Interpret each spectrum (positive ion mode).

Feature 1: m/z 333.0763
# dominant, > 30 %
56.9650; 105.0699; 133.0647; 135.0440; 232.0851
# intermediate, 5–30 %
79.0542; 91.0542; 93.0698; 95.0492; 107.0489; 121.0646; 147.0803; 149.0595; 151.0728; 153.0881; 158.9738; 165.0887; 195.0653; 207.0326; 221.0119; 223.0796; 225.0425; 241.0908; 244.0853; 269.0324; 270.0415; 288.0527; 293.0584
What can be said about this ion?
Reads as calcium adduct ion (CaC17H15N3O2+). (p = 0.56). It comes off at 2.4 min.

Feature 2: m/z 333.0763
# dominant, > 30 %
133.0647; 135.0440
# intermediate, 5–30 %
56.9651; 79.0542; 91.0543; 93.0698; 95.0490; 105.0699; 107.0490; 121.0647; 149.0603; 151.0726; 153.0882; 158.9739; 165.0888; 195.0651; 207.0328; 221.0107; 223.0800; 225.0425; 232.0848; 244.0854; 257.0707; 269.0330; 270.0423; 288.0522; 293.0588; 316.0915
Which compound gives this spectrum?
Reads as calcium adduct ion (CaC17H15N3O2+). (p = 0.56). It comes off at 2.4 min.

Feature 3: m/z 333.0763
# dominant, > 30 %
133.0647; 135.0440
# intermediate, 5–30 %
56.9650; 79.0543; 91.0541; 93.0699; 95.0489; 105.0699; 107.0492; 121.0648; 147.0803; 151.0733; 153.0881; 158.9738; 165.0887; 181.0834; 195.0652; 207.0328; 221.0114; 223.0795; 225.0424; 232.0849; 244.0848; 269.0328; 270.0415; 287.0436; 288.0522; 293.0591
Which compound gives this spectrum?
Reads as calcium adduct ion (CaC17H15N3O2+). (p = 0.56). It comes off at 2.4 min.

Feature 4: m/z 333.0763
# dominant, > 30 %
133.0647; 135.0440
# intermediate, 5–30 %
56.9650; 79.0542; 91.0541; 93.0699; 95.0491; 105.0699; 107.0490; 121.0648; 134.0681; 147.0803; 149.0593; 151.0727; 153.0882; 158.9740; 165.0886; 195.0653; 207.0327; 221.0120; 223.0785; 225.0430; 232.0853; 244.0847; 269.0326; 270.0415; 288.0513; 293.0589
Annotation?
Reads as calcium adduct ion (CaC17H15N3O2+). (p = 0.56). It comes off at 2.4 min.

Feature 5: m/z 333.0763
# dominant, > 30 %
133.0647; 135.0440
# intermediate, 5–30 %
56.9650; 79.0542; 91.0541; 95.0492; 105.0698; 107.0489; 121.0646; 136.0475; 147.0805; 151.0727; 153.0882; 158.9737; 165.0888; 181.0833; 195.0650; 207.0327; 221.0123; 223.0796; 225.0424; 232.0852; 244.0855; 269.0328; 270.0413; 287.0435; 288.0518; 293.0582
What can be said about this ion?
Reads as calcium adduct ion (CaC17H15N3O2+). (p = 0.56). It comes off at 2.4 min.

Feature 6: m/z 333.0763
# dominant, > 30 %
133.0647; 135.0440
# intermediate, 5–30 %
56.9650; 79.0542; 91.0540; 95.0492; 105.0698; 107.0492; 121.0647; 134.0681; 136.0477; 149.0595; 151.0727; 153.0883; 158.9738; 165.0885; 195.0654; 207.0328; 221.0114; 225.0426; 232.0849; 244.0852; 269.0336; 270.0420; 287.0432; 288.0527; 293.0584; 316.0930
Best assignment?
Best ion formula, uncertain: C20H13O5+. This spectrum alone may not be enough to confirm it. It comes off at 2.4 min.

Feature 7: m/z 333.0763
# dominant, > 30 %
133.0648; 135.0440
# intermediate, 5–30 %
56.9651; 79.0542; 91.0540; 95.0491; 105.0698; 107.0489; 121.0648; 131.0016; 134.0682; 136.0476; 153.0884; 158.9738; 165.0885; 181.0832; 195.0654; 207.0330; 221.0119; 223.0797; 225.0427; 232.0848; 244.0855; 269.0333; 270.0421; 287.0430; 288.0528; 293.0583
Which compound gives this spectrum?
Best ion formula, uncertain: C20H13O5+. This spectrum alone may not be enough to confirm it. It comes off at 2.4 min.

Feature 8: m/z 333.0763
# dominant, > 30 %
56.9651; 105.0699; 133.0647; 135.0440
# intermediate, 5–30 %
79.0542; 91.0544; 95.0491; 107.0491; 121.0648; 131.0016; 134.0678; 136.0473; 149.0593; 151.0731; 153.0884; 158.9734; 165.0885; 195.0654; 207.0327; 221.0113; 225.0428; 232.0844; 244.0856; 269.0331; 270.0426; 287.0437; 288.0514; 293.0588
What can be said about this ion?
Best ion formula, uncertain: C20H13O5+. This spectrum alone may not be enough to confirm it. It comes off at 2.4 min.

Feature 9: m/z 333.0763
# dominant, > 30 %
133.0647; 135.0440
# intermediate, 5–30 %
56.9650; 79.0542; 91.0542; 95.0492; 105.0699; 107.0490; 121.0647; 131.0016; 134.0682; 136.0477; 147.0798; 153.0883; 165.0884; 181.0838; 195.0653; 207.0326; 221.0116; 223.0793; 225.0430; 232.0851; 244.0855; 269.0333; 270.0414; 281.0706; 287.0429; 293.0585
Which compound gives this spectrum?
Reads as calcium adduct ion (CaC17H15N3O2+). (p = 0.56). It comes off at 2.4 min.

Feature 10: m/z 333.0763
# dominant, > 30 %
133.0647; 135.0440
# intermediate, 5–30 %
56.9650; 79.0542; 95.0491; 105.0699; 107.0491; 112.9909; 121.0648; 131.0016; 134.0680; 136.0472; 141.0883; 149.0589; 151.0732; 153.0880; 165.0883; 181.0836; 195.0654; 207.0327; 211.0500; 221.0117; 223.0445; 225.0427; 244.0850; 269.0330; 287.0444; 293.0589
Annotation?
Best ion formula, uncertain: C20H13O5+. This spectrum alone may not be enough to confirm it. It comes off at 2.4 min.

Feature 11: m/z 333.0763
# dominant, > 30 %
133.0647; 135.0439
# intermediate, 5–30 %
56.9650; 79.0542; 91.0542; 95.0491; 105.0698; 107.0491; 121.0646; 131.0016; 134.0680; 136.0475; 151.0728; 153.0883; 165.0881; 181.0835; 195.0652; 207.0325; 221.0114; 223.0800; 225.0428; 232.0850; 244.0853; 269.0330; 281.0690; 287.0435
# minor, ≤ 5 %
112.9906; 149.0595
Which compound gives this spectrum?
Best ion formula, uncertain: C20H13O5+. This spectrum alone may not be enough to confirm it. It comes off at 2.4 min.

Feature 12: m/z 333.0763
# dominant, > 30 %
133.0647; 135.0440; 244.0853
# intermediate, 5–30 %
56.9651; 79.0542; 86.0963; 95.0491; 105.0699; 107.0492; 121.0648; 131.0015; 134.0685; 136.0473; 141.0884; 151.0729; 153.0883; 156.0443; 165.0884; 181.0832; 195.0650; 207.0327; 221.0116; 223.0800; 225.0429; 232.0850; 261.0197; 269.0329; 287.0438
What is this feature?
Reads as calcium adduct ion (CaC17H15N3O2+). (p = 0.56). It comes off at 2.4 min.

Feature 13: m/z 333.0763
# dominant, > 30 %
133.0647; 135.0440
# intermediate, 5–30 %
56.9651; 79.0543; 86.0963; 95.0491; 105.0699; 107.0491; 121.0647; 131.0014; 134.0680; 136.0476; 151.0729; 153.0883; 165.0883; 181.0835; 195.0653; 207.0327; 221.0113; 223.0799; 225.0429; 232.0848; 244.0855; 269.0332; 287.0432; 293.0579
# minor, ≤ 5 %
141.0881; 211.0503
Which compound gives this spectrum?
Best ion formula, uncertain: C20H13O5+. This spectrum alone may not be enough to confirm it. It comes off at 2.4 min.

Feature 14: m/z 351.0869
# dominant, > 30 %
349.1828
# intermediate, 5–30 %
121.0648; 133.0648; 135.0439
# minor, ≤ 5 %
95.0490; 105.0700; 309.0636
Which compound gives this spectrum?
Best ion formula, uncertain: C20H15O6+. This scan alone may not settle the call. Some main peaks are unassigned, so the spectrum may be mixed. It comes off at 2.4 min.

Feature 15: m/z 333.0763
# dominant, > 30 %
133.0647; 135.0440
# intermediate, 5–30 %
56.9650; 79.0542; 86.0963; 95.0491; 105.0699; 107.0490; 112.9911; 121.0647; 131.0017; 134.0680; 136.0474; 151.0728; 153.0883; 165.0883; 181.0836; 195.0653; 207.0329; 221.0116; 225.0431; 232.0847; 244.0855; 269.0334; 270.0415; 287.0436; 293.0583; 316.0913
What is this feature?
Best ion formula, uncertain: C20H13O5+. This spectrum alone may not be enough to confirm it. It comes off at 2.4 min.

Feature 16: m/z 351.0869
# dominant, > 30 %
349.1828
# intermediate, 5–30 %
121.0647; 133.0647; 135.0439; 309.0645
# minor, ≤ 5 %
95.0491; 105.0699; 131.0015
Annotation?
Best ion formula, uncertain: C20H15O6+. This scan alone may not settle the call. Some main peaks are unassigned, so the spectrum may be mixed. It comes off at 2.4 min.

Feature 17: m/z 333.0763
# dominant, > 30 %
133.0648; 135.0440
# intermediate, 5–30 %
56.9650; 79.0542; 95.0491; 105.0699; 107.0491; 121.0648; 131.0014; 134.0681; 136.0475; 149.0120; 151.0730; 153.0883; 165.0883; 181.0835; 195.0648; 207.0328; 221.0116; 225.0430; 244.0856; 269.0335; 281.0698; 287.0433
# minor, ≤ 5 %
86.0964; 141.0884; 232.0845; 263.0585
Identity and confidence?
By mass alone: 105.0699 C8H9+, 79.0542 C6H7+. It comes off at 2.4 min.

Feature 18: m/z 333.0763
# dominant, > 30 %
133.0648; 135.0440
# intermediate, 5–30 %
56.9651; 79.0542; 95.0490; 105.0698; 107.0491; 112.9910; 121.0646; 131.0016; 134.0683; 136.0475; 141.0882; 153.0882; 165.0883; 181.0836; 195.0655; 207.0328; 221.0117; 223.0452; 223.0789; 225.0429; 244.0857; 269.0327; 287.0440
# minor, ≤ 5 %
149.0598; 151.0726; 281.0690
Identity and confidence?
Best ion formula, uncertain: C20H13O5+. This spectrum alone may not be enough to confirm it. It comes off at 2.4 min.

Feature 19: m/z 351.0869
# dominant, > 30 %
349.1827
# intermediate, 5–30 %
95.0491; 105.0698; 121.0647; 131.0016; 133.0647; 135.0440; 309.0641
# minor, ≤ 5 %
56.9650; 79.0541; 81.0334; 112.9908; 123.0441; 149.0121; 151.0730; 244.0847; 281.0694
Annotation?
Best ion formula, uncertain: C20H15O6+. This scan alone may not settle the call. Some main peaks are unassigned, so the spectrum may be mixed. It comes off at 2.4 min.

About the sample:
Mass spectrometer: Q Exactive
Run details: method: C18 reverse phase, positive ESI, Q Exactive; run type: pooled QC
Study: Chemical and Genetic Fungal Diversity
